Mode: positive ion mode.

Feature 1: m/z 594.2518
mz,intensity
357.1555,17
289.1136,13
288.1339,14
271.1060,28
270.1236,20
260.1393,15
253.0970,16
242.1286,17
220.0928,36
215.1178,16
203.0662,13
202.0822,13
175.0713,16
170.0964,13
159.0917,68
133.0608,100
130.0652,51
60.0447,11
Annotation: Ion formula probably C25H36N7O10+. (p = 0.56). Elutes at 2.3 min.
Assigned peaks: 60.0447 C2H6NO+; 130.0652 C9H8N+; 133.0608 C4H9N2O3+; 159.0917 C10H11N2+; 170.0964 C12H12N+; 175.0713 C6H11N2O4+; 202.0822 C7H12N3O4+; 203.0662 C7H11N2O5+; 215.1178 C13H15N2O+; 220.0928 C7H14N3O5+; 242.1286 C14H16N3O+; 253.0970 C15H13N2O2+; 260.1393 C14H18N3O2+; 270.1236 C15H16N3O2+; 288.1339 C15H18N3O3+
Possible structures for C25H35N7O10 [M+H]+ (probability): 10% CC(O)C(NC(=O)C(N)Cc1c[nH]c2ccccc12)C(=O)NC(CO)C(=O)NC(CO)C(=O)NC(CC(N)=O)C(=O)O; 4% CC(O)C(N)C(=O)NC(Cc1c[nH]c2ccccc12)C(=O)NC(CO)C(=O)NC(CO)C(=O)NC(CC(N)=O)C(=O)O (in silico); 86% none of these

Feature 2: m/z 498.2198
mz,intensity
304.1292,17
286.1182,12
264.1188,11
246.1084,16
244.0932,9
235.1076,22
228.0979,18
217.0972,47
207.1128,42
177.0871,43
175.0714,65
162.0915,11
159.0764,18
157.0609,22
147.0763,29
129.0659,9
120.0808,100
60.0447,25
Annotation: Ion formula probably C21H32N5O9+. (p = 0.78). Elutes at 2.3 min.
Assigned peaks: 60.0447 C2H6NO+; 120.0808 C8H10N+; 129.0659 C5H9N2O2+; 147.0763 C5H11N2O3+; 157.0609 C6H9N2O3+; 159.0764 C6H11N2O3+; 162.0915 C10H12NO+; 175.0714 C6H11N2O4+; 177.0871 C6H13N2O4+; 207.1128 C11H15N2O2+; 217.0972 C12H13N2O2+; 228.0979 C9H14N3O4+; 235.1076 C12H15N2O3+; 244.0932 C9H14N3O5+; 246.1084 C9H16N3O5+; 264.1188 C9H18N3O6+; 286.1182 C15H16N3O3+; 304.1292 C15H18N3O4+

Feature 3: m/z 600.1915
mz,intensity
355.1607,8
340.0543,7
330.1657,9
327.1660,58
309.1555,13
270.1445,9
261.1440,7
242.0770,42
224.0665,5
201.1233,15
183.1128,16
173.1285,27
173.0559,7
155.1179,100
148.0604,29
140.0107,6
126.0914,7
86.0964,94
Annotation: Low-mass fragments fit 173.1285 C8H17N2O2+, 173.0559 C6H9N2O4+, 155.1179 C8H15N2O+, 148.0604 C5H10NO4+, 126.0914 C7H12NO+, 86.0964 C5H12N+. Commonly read as 86.0964 (leucine or isoleucine immonium), though other structures fit. Formula candidates: C20H35N5O14P+ (score 0.12, explains 100%). Elutes at 2.3 min.

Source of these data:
Species named by the depositors: Mammalia
Acquired on: Q Exactive
Extract: 50% methanol
Material: in vitro digested food
Method: LC-MS/MS, Q Exactive, DDA
Data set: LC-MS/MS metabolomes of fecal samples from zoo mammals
Tags: Feces
Repository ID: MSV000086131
